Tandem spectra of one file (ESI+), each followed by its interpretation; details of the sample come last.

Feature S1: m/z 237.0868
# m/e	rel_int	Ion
146.0598	100	C9H8NO+ loss of C2H5NO3
128.0493	5	C9H6N+
74.0242	8	C2H4NO2+
72.0814	5
Assignment: Tentatively 3-(3-hydroxy-2-oxo-2,3-dihydro-1H-indol-3-yl)-alanine, NC(CC1(O)C(=O)Nc2ccccc21)C(=O)O or a related isomer (C11H12N2O4, [M+H]+). Energy setting: 27.5.
Chance of each structure for C11H12N2O4 [M+H]+: 3-(3-hydroxy-2-oxo-2,3-dihydro-1H-indol-3-yl)-alanine, NC(CC1(O)C(=O)Nc2ccccc21)C(=O)O (0.40); something else (0.60)

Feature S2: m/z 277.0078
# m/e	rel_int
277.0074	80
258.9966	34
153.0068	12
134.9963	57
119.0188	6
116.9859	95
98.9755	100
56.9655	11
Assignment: Probably not a sample metabolite as such: calcium adduct ion, CaC4H13O11+. Energy setting: 27.5.

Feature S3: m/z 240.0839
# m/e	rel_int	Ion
240.0844	36	C9H15NNaO5+ precursor
222.0734	100	C9H13NNaO4+ loss of H2O
208.0575	14	C8H11NNaO4+ loss of CH4O
194.1176	5
194.0784	62	C8H13NNaO3+ loss of CH2O2
182.0794	8	C7H13NNaO3+ loss of C2H2O2
164.0677	27	C7H11NNaO2+ loss of C2H4O3
153.0545	4	C8H9O3+ loss of CH6NNaO2
137.0229	6	C7H5O3+
122.0576	57	C5H9NNaO+
116.9864	6
110.0602	20	C6H8NO+
98.9756	18
97.0288	5	C5H5O2+
85.0654	5	C5H9O+
85.0287	8	C4H5O2+
56.9655	5
55.0548	4	C4H7+
Assignment: Tentative composition C9H15NNaO5+. Energy setting: 27.5.

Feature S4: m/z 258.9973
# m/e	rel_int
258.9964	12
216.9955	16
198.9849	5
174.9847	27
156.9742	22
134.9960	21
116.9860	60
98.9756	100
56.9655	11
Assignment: Reads as inorganic or metal-containing ion. Energy setting: 27.5.

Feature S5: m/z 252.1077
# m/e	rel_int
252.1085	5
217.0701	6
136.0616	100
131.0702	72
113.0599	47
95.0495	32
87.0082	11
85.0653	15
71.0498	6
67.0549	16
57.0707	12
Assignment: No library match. Formula: undetermined. Small ions: 131.0702 C6H11O3+, 113.0599 C6H9O2+, 87.0082 C3H3O3+, 85.0653 C5H9O+, 71.0498 C4H7O+, 67.0549 C5H7+, 57.0707 C4H9+. Energy setting: 27.5.

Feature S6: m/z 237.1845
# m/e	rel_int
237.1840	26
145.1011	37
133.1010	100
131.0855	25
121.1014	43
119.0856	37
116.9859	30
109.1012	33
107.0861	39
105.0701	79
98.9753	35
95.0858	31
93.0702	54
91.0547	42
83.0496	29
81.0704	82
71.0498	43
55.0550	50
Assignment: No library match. Formula candidates: C15H25O2+ 0.92. Assuming C15H25O2+: peaks explained: 133.1010 C10H13+, 121.1014 C9H13+, 119.0856 C9H11+, 109.1012 C8H13+, 107.0861 C8H11+, 105.0701 C8H9+, 95.0858 C7H11+, 93.0702 C7H9+, 91.0547 C7H7+, 83.0496 C5H7O+, 81.0704 C6H9+, 71.0498 C4H7O+, 55.0550 C4H7+. Energy setting: 27.5.

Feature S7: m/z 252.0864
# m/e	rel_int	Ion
206.0808	31	C11H12NO3+ loss of CH2O2
188.0702	13	C11H10NO2+ loss of CH2O2 + H2O
146.0598	20	C9H8NO+
120.0808	100	C8H10N+
118.0651	13	C8H8N+
103.0545	8	C8H7+
Assignment: [M+H]+ of C12H13NO5; best candidate, uncertain: n-carboxyacetyl-d-phenylalanine, O=C(O)CC(=O)NC(Cc1ccccc1)C(=O)O. Energy setting: 27.5.
Chance of each structure for C12H13NO5 [M+H]+: n-carboxyacetyl-d-phenylalanine, O=C(O)CC(=O)NC(Cc1ccccc1)C(=O)O (0.51); something else (0.49)

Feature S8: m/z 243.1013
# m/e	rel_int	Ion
243.1010	62	C15H15O3+ precursor
228.0778	11	C14H12O3+•
225.0911	5	C15H13O2+ loss of H2O
210.0672	11	C14H10O2+•
197.0956	8	C14H13O+ loss of CH2O2
182.0721	12	C13H10O+•
179.0853	14	C14H11+ loss of CH2O2 + H2O
149.0595	68	C9H9O2+ loss of C6H6O
137.0596	5	C8H9O2+
123.0439	12	C7H7O2+
121.0648	100	C8H9O+
121.0286	5	C7H5O2+
120.0569	20	C8H8O+•
119.0492	36	C8H7O+
107.0493	34	C7H7O+
95.0495	9	C6H7O+
91.0545	48	C7H7+
67.0549	5	C5H7+
Assignment: Likely Pinostilbene, COc1cc(O)cc(C=Cc2ccc(O)cc2)c1 or a close isomer (C15H14O3, [M+H]+). Likely class: Stilbenes. Energy setting: 27.5.
Chance of each structure for C15H14O3 [M+H]+: Pinostilbene, COc1cc(O)cc(C=Cc2ccc(O)cc2)c1 (0.35); 3-[2-(2-hydroxyphenyl)ethenyl]-5-methoxyphenol, COc1cc(O)cc(C=Cc2ccccc2O)c1 (0.11); Desoxyrhapontigenin, COc1ccc(C=Cc2cc(O)cc(O)c2)cc1 (0.05); 3-[(E)-2-(3-hydroxyphenyl)ethenyl]-5-methoxyphenol, COc1cc(O)cc(C=Cc2cccc(O)c2)c1 (0.03); something else (0.46)

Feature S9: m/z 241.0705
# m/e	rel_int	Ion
205.0493	11	C11H9O4+ loss of 2 H2O
195.0650	8	C10H11O4+ loss of CH2O2
187.0388	4	C11H7O3+ loss of 3 H2O
177.0544	6	C10H9O3+ loss of CH2O2 + H2O
171.0552	5
167.0701	12	C9H11O3+ loss of C2H2O3
161.0595	33	C10H9O2+ loss of CH4O4
159.0439	4	C10H7O2+ loss of CH6O4
134.9964	12
133.0647	34	C9H9O+
116.9860	17
107.0494	100	C7H7O+
105.0701	14	C8H9+
98.9756	14
95.0131	5	C5H3O2+
Assignment: [M+H]+ of C11H12O6; best candidate, uncertain: Eucomic acid, O=C(O)CC(O)(Cc1ccc(O)cc1)C(=O)O. Energy setting: 27.5.
Chance of each structure for C11H12O6 [M+H]+: Eucomic acid, O=C(O)CC(O)(Cc1ccc(O)cc1)C(=O)O (0.60); 2-hydroxy-2-[2-(4-hydroxyphenyl)ethyl]propanedioic acid, O=C(O)C(O)(CCc1ccc(O)cc1)C(=O)O (0.04); O=C(O)C(Cc1ccc(O)c(CO)c1)C(=O)O (0.03); something else (0.33)

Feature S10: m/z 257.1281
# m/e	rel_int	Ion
257.1278	60	C15H17N2O2+ precursor
242.1046	27	C14H14N2O2+•
241.0964	18	C14H13N2O2+ loss of CH4
229.1329	41	C14H17N2O+ loss of CO
229.0980	17	C13H13N2O2+ loss of C2H4
228.0883	19
227.0806	13	C13H11N2O2+ loss of C2H6
213.1019	15	C13H13N2O+ loss of C2H4O
213.0664	11	C12H9N2O2+ loss of C3H8
212.1070	12	C14H14NO+ loss of CH3NO
201.1380	13	C13H17N2+ loss of C2O2
200.0935	20
199.0862	11	C12H11N2O+ loss of C3H6O
197.0833	12	C13H11NO+•
186.1146	16	C12H14N2+•
139.0176	14
107.0493	100	C7H7O+
92.0499	9	C6H6N+
Assignment: Tentative composition C15H17N2O2+. Energy setting: 27.5.

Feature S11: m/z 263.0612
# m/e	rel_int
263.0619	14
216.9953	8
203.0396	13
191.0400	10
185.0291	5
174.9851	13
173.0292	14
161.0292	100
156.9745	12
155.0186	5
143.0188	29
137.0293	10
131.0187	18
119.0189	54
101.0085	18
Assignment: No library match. Formula: undetermined. Precursor loses C2H4O2 to 203.0396, C5H8O4 to 131.0187, C6H10O5 to 101.0085. Energy setting: 27.5.

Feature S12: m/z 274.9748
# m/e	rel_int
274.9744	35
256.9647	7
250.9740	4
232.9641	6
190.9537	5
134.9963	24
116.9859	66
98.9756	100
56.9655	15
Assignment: Reads as inorganic or metal-containing ion. Energy setting: 27.5.

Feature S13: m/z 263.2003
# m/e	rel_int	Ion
263.2003	40	C17H27O2+ precursor
245.1881	27
227.1795	27	C17H23+ loss of 2 H2O
149.1322	46	C11H17+
147.1168	42	C11H15+
145.1010	38	C11H13+
121.1012	44	C9H13+
119.0856	40	C9H11+
109.1014	26	C8H13+
107.0857	100	C8H11+
105.0701	60	C8H9+
95.0857	52	C7H11+
93.0702	73	C7H9+
91.0547	27	C7H7+
85.0653	33	C5H9O+
81.0703	87	C6H9+
79.0548	36	C6H7+
67.0550	23	C5H7+
Assignment: A weak lead: FA 17:3;O, C17H28O3, [M+H-H2O]+. Energy setting: 27.5.

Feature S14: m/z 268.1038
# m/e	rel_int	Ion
268.1035	6	C10H14N5O4+ precursor
136.0617	100	C5H6N5+ protonated adenine
Assignment: [M+H]+ of C10H13N5O4, probably Adenosine, Nc1ncnc2c1ncn2C1OC(CO)C(O)C1O. Energy setting: 27.5.
Chance of each structure for C10H13N5O4 [M+H]+: Adenosine, Nc1ncnc2c1ncn2C1OC(CO)C(O)C1O (0.78); something else (0.22)

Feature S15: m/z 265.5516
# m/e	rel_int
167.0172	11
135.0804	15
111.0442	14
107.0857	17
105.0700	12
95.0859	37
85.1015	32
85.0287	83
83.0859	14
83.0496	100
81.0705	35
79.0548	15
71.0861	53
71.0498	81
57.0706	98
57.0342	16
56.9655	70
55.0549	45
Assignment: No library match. Formula: undetermined. Small ions: 57.0706 C4H9+, 57.0342 C3H5O+, 55.0549 C4H7+. Energy setting: 27.5.

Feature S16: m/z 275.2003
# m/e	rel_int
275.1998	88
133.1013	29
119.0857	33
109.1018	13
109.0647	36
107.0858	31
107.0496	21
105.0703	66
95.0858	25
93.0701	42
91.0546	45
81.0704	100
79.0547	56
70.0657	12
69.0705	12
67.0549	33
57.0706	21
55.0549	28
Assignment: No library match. Formula: undetermined. Small ions: 133.1013 C10H13+, 119.0857 C9H11+, 109.1018 C8H13+, 107.0858 C8H11+, 107.0496 C7H7O+, 105.0703 C8H9+, 95.0858 C7H11+, 93.0701 C7H9+, 91.0546 C7H7+, 81.0704 C6H9+, 79.0547 C6H7+, 70.0657 C4H8N+, 69.0705 C5H9+, 67.0549 C5H7+, 57.0706 C4H9+, 55.0549 C4H7+. Possible markers: 91.0546 (benzyl or tropylium). Energy setting: 27.5.

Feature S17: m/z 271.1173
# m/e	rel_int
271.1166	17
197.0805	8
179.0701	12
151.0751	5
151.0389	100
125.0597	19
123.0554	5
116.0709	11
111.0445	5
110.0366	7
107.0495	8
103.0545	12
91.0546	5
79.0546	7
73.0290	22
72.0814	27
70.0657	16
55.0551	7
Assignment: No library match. Formula: undetermined. Precursor loses C6H10O4 to 125.0597. Small ions: 125.0597 C7H9O2+, 116.0709 C5H10NO2+, 111.0445 C6H7O2+, 107.0495 C7H7O+, 103.0545 C8H7+, 79.0546 C6H7+, 73.0290 C3H5O2+, 72.0814 C4H10N+, 70.0657 C4H8N+. Possible markers: 70.0657 (proline immonium). Energy setting: 27.5.

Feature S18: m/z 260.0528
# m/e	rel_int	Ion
260.0524	100	C6H15NO8P+ precursor
149.0122	10
144.1024	7
138.0542	7
118.0863	22	C5H12NO2+
104.1072	31	C5H14NO+
100.0761	67	C5H10NO+
98.9758	29
97.0287	19	C5H5O2+
86.0968	11	C5H12N+
85.0289	20	C4H5O2+
84.0812	30	C5H10N+
84.0154	7
81.0339	8	C5H5O+
72.0816	7	C4H10N+
69.0342	22	C4H5O+
57.0343	11	C3H5O+
56.9656	7
Assignment: Tentative composition C6H15NO8P+. Energy setting: 27.5.

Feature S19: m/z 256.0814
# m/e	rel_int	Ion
189.0390	9	C7H9O6+ loss of C4H5N
163.0600	4	C6H11O5+ loss of C5H3NO
157.0131	5	C6H5O5+ loss of C5H9NO
145.0493	12	C6H9O4+
143.0337	4	C6H7O4+
129.0182	8	C5H5O4+
127.0389	7	C6H7O3+
124.0393	100	C6H6NO2+
115.0390	9	C5H7O3+
101.0236	7	C4H5O3+
97.0287	10	C5H5O2+
87.0445	5	C4H7O2+
85.0289	44	C4H5O2+
73.0290	10	C3H5O2+
69.0341	10	C4H5O+
61.0291	7	C2H5O2+
57.0343	12	C3H5O+
55.0186	6	C3H3O+
Assignment: [M+H]+ of C11H13NO6; best candidate, uncertain: ribosylnicotinic acid, O=C([O-])c1ccc[n+](C2OC(CO)C(O)C2O)c1. Energy setting: 27.5.
Chance of each structure for C11H13NO6 [M+H]+: ribosylnicotinic acid, O=C([O-])c1ccc[n+](C2OC(CO)C(O)C2O)c1 (0.62); O=C([O-])c1ccc[n+](C2OCC(O)C(O)C2O)c1 (0.06); something else (0.32)

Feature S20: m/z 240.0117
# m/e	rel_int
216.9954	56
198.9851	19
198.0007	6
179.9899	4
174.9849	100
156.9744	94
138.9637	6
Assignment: Reads as inorganic or metal-containing ion. Energy setting: 27.5.

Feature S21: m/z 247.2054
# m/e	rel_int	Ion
247.2049	100	C17H27O+ precursor
229.1944	88	C17H25+ loss of H2O
203.1795	36	C15H23+ loss of C2H4O
173.1322	60	C13H17+ loss of C4H10O
159.1169	47	C12H15+ loss of C5H12O
147.1165	45	C11H15+
145.1012	44	C11H13+
135.1164	31	C10H15+
133.1008	34	C10H13+
131.0855	32	C10H11+
121.1009	47	C9H13+
119.0855	45	C9H11+
107.0857	50	C8H11+
105.0703	50	C8H9+
95.0860	52	C7H11+
93.0703	82	C7H9+
85.0652	31	C5H9O+
81.0704	85	C6H9+
Assignment: A weak lead: FA 17:3, C17H28O2, [M+H-H2O]+. Energy setting: 27.5.

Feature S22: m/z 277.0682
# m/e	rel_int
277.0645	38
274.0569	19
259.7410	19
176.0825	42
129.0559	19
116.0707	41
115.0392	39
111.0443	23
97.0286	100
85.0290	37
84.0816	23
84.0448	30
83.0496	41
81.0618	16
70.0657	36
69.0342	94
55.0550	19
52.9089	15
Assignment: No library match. Formula: undetermined. Small ions: 116.0707 C5H10NO2+, 115.0392 C5H7O3+, 111.0443 C6H7O2+, 97.0286 C5H5O2+, 85.0290 C4H5O2+, 84.0448 C4H6NO+, 83.0496 C5H7O+, 70.0657 C4H8N+, 69.0342 C4H5O+, 55.0550 C4H7+. Possible markers: 84.0448 (glutamate or glutamine fragment), 70.0657 (proline immonium). Energy setting: 27.5.

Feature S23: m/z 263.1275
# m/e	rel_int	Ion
165.0908	39	C10H13O2+ loss of C5H6O2
123.0804	100	C8H11O+
95.0858	17	C7H11+
85.0288	5	C4H5O2+
Assignment: C15H19O4+; most likely C15H18O4 as [M+H]+. No structure assigned. Energy setting: 27.5.

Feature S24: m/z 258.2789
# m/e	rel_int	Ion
258.2786	100	C16H36NO+ precursor
214.2526	1	C14H32N+ loss of C2H4O
90.0917	24	C4H12NO+
88.0760	3	C4H10NO+
72.0813	34	C4H10N+
71.0861	4	C5H11+
70.0656	2	C4H8N+
58.0658	2	C3H8N+
57.0706	9	C4H9+
Assignment: Tentatively dodecyl-(2-hydroxyethyl)-dimethylazanium, CCCCCCCCCCCC[N+](C)(C)CCO or a related isomer (C16H36NO, [M]+). Likely class: Organonitrogen compounds. Energy setting: 27.5.
Chance of each structure for C16H36NO [M]+: dodecyl-(2-hydroxyethyl)-dimethylazanium, CCCCCCCCCCCC[N+](C)(C)CCO (0.68); something else (0.32)

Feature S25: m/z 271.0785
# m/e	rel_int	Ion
271.0779	100	C10H16NaO7+ precursor
225.0724	8
209.0780	5	C9H14NaO4+ loss of CH2O3
167.0681	4	C7H12NaO3+
166.9702	2
152.0101	2	C7H4O4+•
127.0001	11	C3H4NaO4+
115.0544	3	C9H7+
107.0861	3	C8H11+
107.0493	2	C7H7O+
105.0700	3	C8H9+
95.0855	3	C7H11+
91.0546	5	C7H7+
85.0293	3	C4H5O2+
69.0341	3	C4H5O+
Assignment: Tentative composition C10H16NaO7+. Energy setting: 27.5.

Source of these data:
Source given for the study: Cercis glabra
MS platform: Q Exactive
Dataset: Reference metabolome of Cercis glabra, several tissues, redundant spectra removed
